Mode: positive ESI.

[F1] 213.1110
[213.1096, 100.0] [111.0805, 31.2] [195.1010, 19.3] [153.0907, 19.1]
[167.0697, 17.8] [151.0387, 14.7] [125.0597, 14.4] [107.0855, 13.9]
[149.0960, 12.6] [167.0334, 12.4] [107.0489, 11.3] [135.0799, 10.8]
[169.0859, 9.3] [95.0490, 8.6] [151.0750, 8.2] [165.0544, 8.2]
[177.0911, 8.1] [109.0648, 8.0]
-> Precursor loses H2O to 195.1010, C2H6O to 167.0697, C2H4O2 to 153.0907, CH2O2 + H2O to 149.0960. Small ions: 149.0960 C10H13O+, 125.0597 C7H9O2+, 111.0805 C7H11O+, 109.0648 C7H9O+, 107.0855 C8H11+, 107.0489 C7H7O+, 95.0490 C6H7O+. No formula scored well. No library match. Retention time: 70 s.

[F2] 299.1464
[299.1457, 100.0](precursor) [281.1370, 10.1](C13H22NaO5+ (loss of H2O)) [251.1265, 5.5] [99.0438, 1.3](C5H7O2+)
[251.1477, 1.1](C11H23O6+ (loss of C2HNa))
-> Tentative composition C13H24NaO6+. Retention time: 68 s.

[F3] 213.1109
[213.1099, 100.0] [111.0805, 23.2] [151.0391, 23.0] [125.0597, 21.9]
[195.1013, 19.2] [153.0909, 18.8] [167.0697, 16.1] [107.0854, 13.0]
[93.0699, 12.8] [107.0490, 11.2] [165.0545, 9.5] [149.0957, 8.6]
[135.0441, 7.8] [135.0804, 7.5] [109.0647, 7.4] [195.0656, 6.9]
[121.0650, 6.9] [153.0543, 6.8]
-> Precursor loses H2O to 195.1013, C2H6O to 167.0697, C2H4O2 to 153.0909, CH2O2 + H2O to 149.0957. Small ions: 153.0543 C8H9O3+, 125.0597 C7H9O2+, 121.0650 C8H9O+, 111.0805 C7H11O+, 109.0647 C7H9O+, 107.0854 C8H11+, 107.0490 C7H7O+, 93.0699 C7H9+. No formula scored well. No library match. Retention time: 65 s.

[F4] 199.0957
[140.0466, 100.0](C7H8O3+•) [95.0491, 78.7](C6H7O+) [111.0803, 25.7](C7H11O+ (loss of C3H4O3)) [109.0647, 24.5](C7H9O+ (loss of C3H6O3))
[153.0920, 24.1] [199.0934, 23.3] [155.0701, 21.7](C8H11O3+ (loss of C2H4O)) [135.0801, 16.0]
[139.0752, 15.9](C8H11O2+ (loss of C2H4O2)) [123.0438, 14.7](C7H7O2+ (loss of C3H8O2)) [181.0854, 13.3](C10H13O3+ (loss of H2O)) [93.0700, 9.6](C7H9+)
[99.0802, 9.4](C6H11O+) [163.0752, 8.9](C10H11O2+ (loss of 2 H2O)) [107.0854, 8.8](C8H11+ (loss of C2H4O4)) [99.0439, 8.7](C5H7O2+)
[181.0493, 8.3] [173.0485, 6.3]
-> C10H15O4+; most likely C10H14O4 as [M+H]+. No structure assigned. This scan alone may not settle the call. Retention time: 50 s.

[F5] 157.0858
[97.0648, 100.0](C6H9O+ (loss of C2H4O2)) [139.0753, 27.6](C8H11O2+ (loss of H2O)) [111.0804, 25.5](C7H11O+ (loss of CH2O2)) [157.0858, 16.6](precursor)
[133.0496, 5.4] [111.0439, 5.1](C6H7O2+ (loss of C2H6O)) [87.0441, 4.5](C4H7O2+ (loss of C4H6O)) [93.0700, 4.3](C7H9+ (loss of CH2O2 + H2O))
-> The ion is C8H13O3+. This scan alone may not settle the call. Retention time: 48 s.

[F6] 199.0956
[140.0467, 100.0](C7H8O3+•) [95.0491, 68.9](C6H7O+) [153.0911, 20.5](C9H13O2+ (loss of CH2O2)) [155.0702, 18.7](C8H11O3+ (loss of C2H4O))
[109.0648, 17.3](C7H9O+ (loss of C3H6O3)) [135.0804, 15.0] [199.0939, 14.6] [123.0440, 14.2](C7H7O2+ (loss of C3H8O2))
[111.0805, 13.9](C7H11O+ (loss of C3H4O3)) [139.0752, 8.7](C8H11O2+ (loss of C2H4O2)) [181.0856, 8.5](C10H13O3+ (loss of H2O)) [93.0699, 8.4](C7H9+)
[173.0486, 7.2] [107.0854, 7.0](C8H11+ (loss of C2H4O4)) [99.0804, 6.6](C6H11O+) [114.0662, 6.3]
[181.0496, 6.0] [163.0758, 5.9](C10H11O2+ (loss of 2 H2O))
-> C10H15O4+; most likely C10H14O4 as [M+H]+. No structure assigned. This scan alone may not settle the call. Retention time: 55 s.

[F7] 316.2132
[216.1231, 100.0](C10H18NO4+) [316.2118, 70.8](precursor) [159.0651, 23.6](C7H11O4+) [176.0916, 21.9](C7H14NO4+)
[115.0390, 7.5](C5H7O3+) [84.0809, 6.9](C5H10N+) [85.0649, 6.6](C5H9O+) [102.0912, 6.4](C5H12NO+)
[99.0440, 6.2](C5H7O2+) [87.0441, 6.2](C4H7O2+) [123.1168, 5.6](C9H15+)
-> Tentatively COC(=O)CCC(=O)OCCN1C(C)(C)CC(O)CC1(C)C (C16H29NO5, [M+H]+). Retention time: 69 s.
Structure candidates for C16H29NO5 [M+H]+, most likely first: COC(=O)CCC(=O)OCCN1C(C)(C)CC(O)CC1(C)C (0.66) | C=C(CC(=O)OC)OOCCN1C(C)(C)CC(O)CC1(C)C (0.06) | COC(=O)CCC(=O)OCCN1C(C)(C)CCC(O)C1(C)C (0.03) | none of these (0.25)

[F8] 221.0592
[221.0588, 100.0](precursor) [186.0898, 50.3](C10H10N4+•) [185.0820, 19.2](C10H9N4+ (loss of HCl)) [108.0682, 5.0]
[161.0957, 2.2] [175.0750, 2.2] [161.0595, 2.1]
-> C10H10ClN4+; most likely C10H9ClN4 as [M+H]+. No structure assigned. This scan alone may not settle the call. Retention time: 56 s.

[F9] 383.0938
[383.0945, 100.0](precursor) [221.0419, 17.7](C9H10NaO5+) [185.0419, 14.0](C6H10NaO5+) [192.1670, 4.8]
[290.8164, 4.0] [217.2077, 3.8] [121.1437, 3.8]
-> The ion is C15H20NaO10+. This scan alone may not settle the call. Retention time: 48 s.
Structure candidates for C15H20O10 [M+Na]+, most likely first: Benzoic acid + 1O, 2MeO, O-Hex, COc1cc(C(=O)OC2OC(CO)C(O)C(O)C2O)cc(OC)c1O (0.12) | Glucosyringic acid, COc1cc(C(=O)O)cc(OC)c1OC1OC(CO)C(O)C(O)C1O (0.08) | COc1cc(C(=O)OC2OC(CO)C(O)C(O)C2O)cc(O)c1OC (0.08) | none of these (0.72)

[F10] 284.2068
[239.1487, 100.0](C10H23O6+ (loss of C2H7N)) [89.0597, 95.2](C4H9O2+) [133.0860, 67.7](C6H13O3+) [177.1122, 15.8]
-> Tentatively 3,6,9,12,15-Pentaoxaheptadecan-1-ol, CCOCCOCCOCCOCCOCCO (C12H26O6, [M+NH4]+). Class: Organooxygen compounds. Retention time: 53 s.
Structure candidates for C12H26O6 [M+NH4]+, most likely first: 3,6,9,12,15-Pentaoxaheptadecan-1-ol, CCOCCOCCOCCOCCOCCO (0.55) | none of these (0.45)

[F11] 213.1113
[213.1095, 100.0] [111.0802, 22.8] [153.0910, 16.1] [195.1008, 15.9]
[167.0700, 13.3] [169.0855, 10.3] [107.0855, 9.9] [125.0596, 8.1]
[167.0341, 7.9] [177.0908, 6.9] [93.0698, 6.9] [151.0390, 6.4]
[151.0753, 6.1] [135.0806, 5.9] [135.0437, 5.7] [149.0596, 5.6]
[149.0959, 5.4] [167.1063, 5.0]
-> Precursor loses H2O to 195.1008, 2 H2O to 177.0908, C2H6O to 167.0700, C2H4O2 to 153.0910. Small ions: 149.0959 C10H13O+, 125.0596 C7H9O2+, 111.0802 C7H11O+, 107.0855 C8H11+, 93.0698 C7H9+. No formula scored well. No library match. Retention time: 76 s.

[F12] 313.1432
[91.0541, 100.0](C7H7+) [149.0233, 49.7](C8H5O3+) [151.0392, 45.6](C8H7O3+) [295.1173, 27.3]
[199.9619, 24.9] [219.9816, 22.8] [100.8601, 21.2] [153.1764, 20.2]
[99.8863, 19.9]
-> [M+H]+ of C19H20O4; a weak lead is Benzyl butyl phthalate, CCCCOC(=O)c1ccccc1C(=O)OCc1ccccc1 or something close to it. Class: Benzene and substituted derivatives. Retention time: 45 s.
Structure candidates for C19H20O4 [M+H]+, most likely first: Benzyl butyl phthalate, CCCCOC(=O)c1ccccc1C(=O)OCc1ccccc1 (0.65) | 4-O-benzyl 1-O-butyl benzene-1,4-dicarboxylate, CCCCOC(=O)c1ccc(C(=O)OCc2ccccc2)cc1 (0.03) | none of these (0.32)

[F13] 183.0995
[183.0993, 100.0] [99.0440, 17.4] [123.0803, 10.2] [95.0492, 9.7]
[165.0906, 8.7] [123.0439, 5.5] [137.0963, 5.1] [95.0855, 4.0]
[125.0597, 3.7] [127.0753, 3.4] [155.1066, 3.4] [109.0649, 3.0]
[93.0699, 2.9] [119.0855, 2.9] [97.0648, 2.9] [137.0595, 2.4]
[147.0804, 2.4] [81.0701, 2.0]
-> Small ions: 155.1066 C9H15O2+, 127.0753 C7H11O2+, 125.0597 C7H9O2+, 123.0439 C7H7O2+, 109.0649 C7H9O+. No formula scored well. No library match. Retention time: 59 s.

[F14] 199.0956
[95.0491, 100.0](C6H7O+) [140.0467, 58.3](C7H8O3+•) [153.0909, 46.2](C9H13O2+ (loss of CH2O2)) [199.0944, 37.5](precursor)
[135.0802, 35.0] [109.0648, 29.9](C7H9O+ (loss of C3H6O3)) [181.0856, 25.4](C10H13O3+ (loss of H2O)) [111.0802, 22.3](C7H11O+ (loss of C3H4O3))
[139.0751, 19.3](C8H11O2+ (loss of C2H4O2)) [93.0700, 17.5](C7H9+) [107.0854, 16.3](C8H11+ (loss of C2H4O4)) [123.0442, 15.0](C7H7O2+ (loss of C3H8O2))
[163.0751, 14.5](C10H11O2+ (loss of 2 H2O)) [155.0705, 12.7](C8H11O3+ (loss of C2H4O)) [99.0438, 11.8](C5H7O2+) [79.0543, 9.5](C6H7+)
[97.0648, 9.5](C6H9O+) [114.0659, 9.4]
-> Tentative composition C10H15O4+. This scan alone may not settle the call. Retention time: 61 s.

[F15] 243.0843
[243.0838, 100.0](precursor) [123.0804, 16.9] [140.0465, 13.1](C7H8O3+•) [155.0699, 12.0](C8H11O3+ (loss of CH5NaO3))
[181.0493, 10.9] [99.0440, 7.7](C5H7O2+) [81.0699, 7.6](C6H9+) [179.1067, 7.5]
[109.0646, 6.9](C7H9O+) [225.1116, 6.8] [137.0598, 6.7](C8H9O2+) [207.1000, 5.6]
[195.1013, 5.5] [165.0909, 5.0] [95.0490, 4.9](C6H7O+) [179.0701, 4.9]
[165.0546, 4.6](C9H9O3+ (loss of H7NaO3)) [107.0855, 4.6](C8H11+)
-> Tentative composition C9H16NaO6+. This ion alone may not settle the call. Retention time: 47 s.

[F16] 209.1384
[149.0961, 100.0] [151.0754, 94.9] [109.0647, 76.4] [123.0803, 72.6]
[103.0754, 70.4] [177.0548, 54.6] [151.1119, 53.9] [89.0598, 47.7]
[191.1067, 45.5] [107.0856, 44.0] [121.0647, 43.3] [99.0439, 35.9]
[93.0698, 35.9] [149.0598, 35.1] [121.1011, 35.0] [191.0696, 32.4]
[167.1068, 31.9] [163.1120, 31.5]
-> The ion is C9H21O5+. Retention time: 72 s.

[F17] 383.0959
[383.0938, 100.0](precursor) [221.0420, 17.0](C9H10NaO5+) [185.0419, 15.8](C6H10NaO5+) [251.1196, 5.5]
-> Likely COc1cc(C(=O)OC2OC(CO)C(O)C(O)C2O)cc(O)c1OC or a close isomer (C15H20O10, [M+Na]+). Retention time: 49 s.
Structure candidates for C15H20O10 [M+Na]+, most likely first: Glucosyringic acid, COc1cc(C(=O)O)cc(OC)c1OC1OC(CO)C(O)C(O)C1O (0.09) | Benzoic acid + 1O, 2MeO, O-Hex, COc1cc(C(=O)OC2OC(CO)C(O)C(O)C2O)cc(OC)c1O (0.08) | COc1cc(C(=O)OC2OC(CO)C(O)C(O)C2O)cc(O)c1OC (0.04) | none of these (0.79)

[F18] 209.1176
[108.0446, 100.0] [136.0393, 82.8] [185.0487, 74.7] [203.0591, 68.0]
[99.0441, 63.3](C5H7O2+) [147.0802, 60.8](C10H11O+ (loss of C2H6O2)) [165.0908, 60.4](C10H13O2+ (loss of C2H4O)) [193.0855, 57.0](C11H13O3+ (loss of CH4))
[123.0802, 53.2] [151.0751, 50.6](C9H11O2+ (loss of C3H6O)) [125.0598, 47.6](C7H9O2+ (loss of C5H8O)) [137.0596, 47.4](C8H9O2+ (loss of C4H8O))
[109.0649, 43.4](C7H9O+) [193.1219, 43.2] [95.0855, 35.5](C7H11+) [95.0493, 32.8](C6H7O+)
[135.0803, 31.5] [121.0647, 31.1](C8H9O+ (loss of C4H8O2))
-> Tentative composition C12H17O3+. Retention time: 67 s.

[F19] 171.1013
[101.0345, 100.0] [111.0440, 34.0](C6H7O2+ (loss of C3H8O)) [111.0804, 33.3](C7H11O+ (loss of C2H4O2)) [97.1011, 23.3](C7H13+ (loss of C2H2O3))
[125.0960, 22.8] [139.0389, 19.8] [153.0910, 18.9](C9H13O2+ (loss of H2O)) [153.0657, 16.9]
[125.0597, 13.6](C7H9O2+ (loss of C2H6O)) [83.0857, 13.5](C6H11+ (loss of C3H4O3)) [171.0997, 12.2](precursor) [107.0856, 10.7](C8H11+ (loss of CH2O2 + H2O))
[79.0543, 10.7](C6H7+ (loss of C3H8O3)) [153.0545, 10.1] [83.0492, 9.8](C5H7O+ (loss of C4H8O2)) [82.0651, 9.3]
[95.0491, 9.0](C6H7O+ (loss of C3H8O2)) [93.0699, 8.4](C7H9+ (loss of C2H6O3))
-> C9H15O3+; most likely C9H14O3 as [M+H]+. No structure assigned. Retention time: 42 s.
Structure candidates for C9H14O3 [M+H]+, most likely first: 4-hydroxybut-2-enyl 2-methylbut-2-enoate, CC=C(C)C(=O)OCC=CCO (0.16) | 4-hydroxybut-2-enyl 3-methylbut-2-enoate, CC(C)=CC(=O)OCC=CCO (0.06) | none of these (0.78)

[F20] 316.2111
[216.1232, 100.0](C10H18NO4+) [316.2119, 91.3](precursor) [159.0652, 31.8](C7H11O4+) [176.0918, 26.8](C7H14NO4+)
[115.0390, 8.4](C5H7O3+) [85.0648, 6.9](C5H9O+) [84.0808, 6.8](C5H10N+) [87.0440, 6.2](C4H7O2+)
[102.0913, 5.9](C5H12NO+) [99.0440, 5.5](C5H7O2+)
-> Tentatively COC(=O)CCC(=O)OCCN1C(C)(C)CC(O)CC1(C)C (C16H29NO5, [M+H]+). Retention time: 64 s.
Structure candidates for C16H29NO5 [M+H]+, most likely first: COC(=O)CCC(=O)OCCN1C(C)(C)CC(O)CC1(C)C (0.66) | C=C(CC(=O)OC)OOCCN1C(C)(C)CC(O)CC1(C)C (0.06) | COC(=O)CCC(=O)OCCN1C(C)(C)CCC(O)C1(C)C (0.03) | none of these (0.25)

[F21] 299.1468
[299.1462, 100.0](precursor) [281.1365, 10.6](C13H22NaO5+ (loss of H2O)) [251.1245, 3.0](C12H20NaO4+ (loss of CH4O2)) [281.1053, 3.0]
[223.0930, 2.2]
-> C13H24NaO6+; most likely C13H24O6 as [M+Na]+. No structure assigned. This scan alone may not settle the call. Retention time: 56 s.

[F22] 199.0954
[140.0467, 100.0](C7H8O3+•) [95.0491, 65.2](C6H7O+) [139.0752, 39.4](C8H11O2+ (loss of C2H4O2)) [199.0941, 33.5](precursor)
[181.0858, 25.6](C10H13O3+ (loss of H2O)) [111.0804, 25.5](C7H11O+ (loss of C3H4O3)) [109.0647, 25.2](C7H9O+ (loss of C3H6O3)) [153.0921, 21.4]
[135.0803, 20.5] [123.0440, 18.5](C7H7O2+ (loss of C3H8O2)) [155.0701, 16.9](C8H11O3+ (loss of C2H4O)) [93.0699, 14.4](C7H9+)
[163.0752, 13.6](C10H11O2+ (loss of 2 H2O)) [99.0804, 10.3](C6H11O+) [171.0762, 10.0] [107.0854, 9.9](C8H11+ (loss of C2H4O4))
[97.0648, 8.0](C6H9O+) [121.0647, 7.9](C8H9O+ (loss of C2H6O3))
-> C10H15O4+; most likely C10H14O4 as [M+H]+. No structure assigned. This scan alone may not settle the call. Retention time: 44 s.

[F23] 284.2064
[89.0597, 100.0](C4H9O2+) [239.1488, 89.3](C10H23O6+ (loss of C2H7N)) [133.0858, 61.7](C6H13O3+) [103.0388, 7.2](C4H7O3+)
[216.0772, 5.8] [125.9742, 5.5]
-> Tentatively 3,6,9,12,15-Pentaoxaheptadecan-1-ol, CCOCCOCCOCCOCCOCCO (C12H26O6, [M+NH4]+). Class: Organooxygen compounds. Retention time: 59 s.
Structure candidates for C12H26O6 [M+NH4]+, most likely first: 3,6,9,12,15-Pentaoxaheptadecan-1-ol, CCOCCOCCOCCOCCOCCO (0.54) | none of these (0.46)

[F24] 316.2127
[216.1230, 100.0](C10H18NO4+) [316.2121, 73.3](precursor) [159.0651, 30.9](C7H11O4+) [176.0916, 23.9](C7H14NO4+)
[102.0913, 8.3](C5H12NO+) [115.0390, 8.0](C5H7O3+) [99.0440, 7.9](C5H7O2+) [87.0441, 6.3](C4H7O2+)
[85.0647, 5.2](C5H9O+) [260.1503, 4.3](C12H22NO5+ (loss of C4H8))
-> Tentatively COC(=O)CCC(=O)OCCN1C(C)(C)CC(O)CC1(C)C (C16H29NO5, [M+H]+). Retention time: 77 s.
Structure candidates for C16H29NO5 [M+H]+, most likely first: COC(=O)CCC(=O)OCCN1C(C)(C)CC(O)CC1(C)C (0.65) | C=C(CC(=O)OC)OOCCN1C(C)(C)CC(O)CC1(C)C (0.06) | COC(=O)CCC(=O)OCCN1C(C)(C)CCC(O)C1(C)C (0.03) | none of these (0.26)

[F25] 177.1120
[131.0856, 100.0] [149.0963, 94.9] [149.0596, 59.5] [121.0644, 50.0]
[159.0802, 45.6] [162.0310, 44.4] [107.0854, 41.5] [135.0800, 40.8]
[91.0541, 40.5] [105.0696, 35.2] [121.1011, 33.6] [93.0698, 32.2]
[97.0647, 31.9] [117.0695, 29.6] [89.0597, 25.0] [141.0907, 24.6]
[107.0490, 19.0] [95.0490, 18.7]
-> C8H17O4+; most likely C8H16O4 as [M+H]+. No structure assigned. Retention time: 42 s.

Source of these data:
Species named by the depositors: Homo sapiens
MS platform: Q Exactive
Study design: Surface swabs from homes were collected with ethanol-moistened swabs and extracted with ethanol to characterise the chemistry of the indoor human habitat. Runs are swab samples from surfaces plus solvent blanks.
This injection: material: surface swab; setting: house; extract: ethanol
Dataset: Homechem LCMS data
